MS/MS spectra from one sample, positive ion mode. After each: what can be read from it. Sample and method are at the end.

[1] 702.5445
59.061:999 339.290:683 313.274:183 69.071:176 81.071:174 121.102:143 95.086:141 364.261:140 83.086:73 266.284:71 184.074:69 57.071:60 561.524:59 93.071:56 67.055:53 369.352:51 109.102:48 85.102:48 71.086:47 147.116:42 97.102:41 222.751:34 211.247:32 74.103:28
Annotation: Best ion formula, uncertain: C39H77NO7P+. Estimated probability 0.86. Eluted at 10.0 min.
Fragment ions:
  57.071 = C4H9+
  67.055 = C5H7+
  69.071 = C5H9+
  71.086 = C5H11+
  81.071 = C6H9+
  83.086 = C6H11+
  85.102 = C6H13+
  93.071 = C7H9+
  95.086 = C7H11+
  97.102 = C7H13+
  109.102 = C8H13+
  121.102 = C9H13+
  266.284 = C18H36N+
  313.274 = C19H37O3+
  339.290 = C21H39O3+
  364.261 = C18H39NO4P+
  369.352 = C27H45+
  561.524 = C37H69O3+

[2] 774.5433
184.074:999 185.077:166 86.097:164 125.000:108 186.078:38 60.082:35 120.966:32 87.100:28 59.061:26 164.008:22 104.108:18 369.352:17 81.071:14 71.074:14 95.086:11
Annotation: Best ion formula, uncertain: C43H78NNaO7P+. Another ion of the same compound would help confirm this. Estimated probability 0.65. Eluted at 10.1 min.
Fragment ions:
  86.097 = C5H12N+

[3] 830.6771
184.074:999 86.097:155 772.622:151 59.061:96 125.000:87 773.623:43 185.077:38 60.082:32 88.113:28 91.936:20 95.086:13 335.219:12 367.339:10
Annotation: By mass alone: 86.097 C5H12N+, 59.061 C2H7N2+. Eluted at 10.1 min.

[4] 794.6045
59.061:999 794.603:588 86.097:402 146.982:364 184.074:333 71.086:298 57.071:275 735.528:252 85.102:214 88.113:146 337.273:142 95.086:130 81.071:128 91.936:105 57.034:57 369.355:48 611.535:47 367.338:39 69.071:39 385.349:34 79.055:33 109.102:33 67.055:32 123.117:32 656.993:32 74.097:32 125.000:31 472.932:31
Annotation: Ion formula C46H85NO7P+; adduct and structure open. This scan alone may not settle the call. Estimated probability 0.95. Eluted at 10.1 min.
Fragment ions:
  57.034 = C3H5O+
  57.071 = C4H9+
  71.086 = C5H11+
  81.071 = C6H9+
  85.102 = C6H13+
  86.097 = C5H12N+
  88.113 = C5H14N+
  95.086 = C7H11+
  337.273 = C21H37O3+
  369.355 = C27H45+
  794.603 = precursor

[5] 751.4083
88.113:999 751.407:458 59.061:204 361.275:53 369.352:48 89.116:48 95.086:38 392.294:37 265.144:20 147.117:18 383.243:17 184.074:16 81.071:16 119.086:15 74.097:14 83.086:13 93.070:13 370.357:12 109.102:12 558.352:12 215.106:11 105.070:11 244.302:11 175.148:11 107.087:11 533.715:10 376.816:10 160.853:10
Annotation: By mass alone: 88.113 C5H14N+, 59.061 C2H7N2+. Eluted at 10.0 min.

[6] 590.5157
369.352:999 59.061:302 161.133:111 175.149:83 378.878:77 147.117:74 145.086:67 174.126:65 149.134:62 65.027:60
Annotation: By mass alone: 161.133 C12H17+, 149.134 C11H17+, 147.117 C11H15+, 59.061 C2H7N2+. Eluted at 10.0 min.

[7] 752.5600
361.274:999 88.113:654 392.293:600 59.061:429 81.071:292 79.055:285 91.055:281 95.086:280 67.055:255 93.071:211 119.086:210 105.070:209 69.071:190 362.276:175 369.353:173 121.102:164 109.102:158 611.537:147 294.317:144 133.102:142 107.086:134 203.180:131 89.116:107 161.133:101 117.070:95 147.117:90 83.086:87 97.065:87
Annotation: A weak lead: PE O-38:5, C43H78NO7P, [M+H]+. Estimated probability 0.50. Eluted at 10.0 min.
Fragment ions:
  67.055 = C5H7+
  69.071 = C5H9+
  79.055 = C6H7+
  81.071 = C6H9+
  83.086 = C6H11+
  88.113 = C5H14N+
  91.055 = C7H7+
  93.071 = C7H9+
  95.086 = C7H11+
  97.065 = C6H9O+
  105.070 = C8H9+
  107.086 = C8H11+
  109.102 = C8H13+
  117.070 = C9H9+
  119.086 = C9H11+
  121.102 = C9H13+
  133.102 = C10H13+
  147.117 = C11H15+
  161.133 = C12H17+
  203.180 = C15H23+
  294.317 = C20H40N+
  361.274 = C23H37O3+
  369.353 = C27H45+
  392.293 = C20H43NO4P+

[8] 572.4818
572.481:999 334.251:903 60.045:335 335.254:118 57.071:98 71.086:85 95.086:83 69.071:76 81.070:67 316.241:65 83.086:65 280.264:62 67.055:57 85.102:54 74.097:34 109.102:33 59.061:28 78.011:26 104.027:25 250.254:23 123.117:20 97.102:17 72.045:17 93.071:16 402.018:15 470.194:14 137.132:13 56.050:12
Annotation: By mass alone: 95.086 C7H11+, 85.102 C6H13+, 83.086 C6H11+, 81.070 C6H9+, 71.086 C5H11+, 69.071 C5H9+, 67.055 C5H7+, 60.045 C2H6NO+, 57.071 C4H9+. Eluted at 10.2 min.

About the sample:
Source: Homo sapiens
Study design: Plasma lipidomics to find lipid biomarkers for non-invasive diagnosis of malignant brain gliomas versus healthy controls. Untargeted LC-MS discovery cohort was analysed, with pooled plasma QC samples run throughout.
Material: plasma
Extract: chloroform/methanol (2:1)
Title: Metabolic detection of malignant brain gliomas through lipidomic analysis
